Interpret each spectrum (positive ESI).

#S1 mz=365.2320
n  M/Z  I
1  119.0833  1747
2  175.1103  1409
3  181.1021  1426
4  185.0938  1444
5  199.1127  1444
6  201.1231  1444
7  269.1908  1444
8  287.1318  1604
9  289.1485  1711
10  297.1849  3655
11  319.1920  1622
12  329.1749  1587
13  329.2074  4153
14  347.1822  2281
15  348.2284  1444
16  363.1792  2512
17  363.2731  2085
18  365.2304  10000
Ion formula probably C21H33O5+. Eluted at 2.9 min.

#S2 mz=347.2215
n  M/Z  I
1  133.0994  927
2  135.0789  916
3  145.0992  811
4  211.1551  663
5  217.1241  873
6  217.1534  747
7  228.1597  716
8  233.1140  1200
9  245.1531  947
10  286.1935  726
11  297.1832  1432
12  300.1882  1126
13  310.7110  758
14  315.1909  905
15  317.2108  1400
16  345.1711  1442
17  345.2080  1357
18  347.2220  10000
Ion formula probably C21H31O4+. Eluted at 3.0 min.

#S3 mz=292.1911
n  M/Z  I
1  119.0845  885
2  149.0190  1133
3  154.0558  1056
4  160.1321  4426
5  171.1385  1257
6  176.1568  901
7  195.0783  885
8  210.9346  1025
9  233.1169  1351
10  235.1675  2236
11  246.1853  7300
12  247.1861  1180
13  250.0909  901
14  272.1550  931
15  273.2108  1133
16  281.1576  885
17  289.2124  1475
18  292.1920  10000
Ion formula probably C17H26NO3+. Confidence 0.81. Eluted at 3.4 min.

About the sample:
Species: Cyanobacteria
MS platform: maXis
Study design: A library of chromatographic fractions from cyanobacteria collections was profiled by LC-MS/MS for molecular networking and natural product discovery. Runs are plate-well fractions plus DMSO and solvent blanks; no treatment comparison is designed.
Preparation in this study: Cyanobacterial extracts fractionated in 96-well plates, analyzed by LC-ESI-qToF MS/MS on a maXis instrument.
Method: LC-ESI-qToF MS/MS, maXis
Study: Cyanobacteria
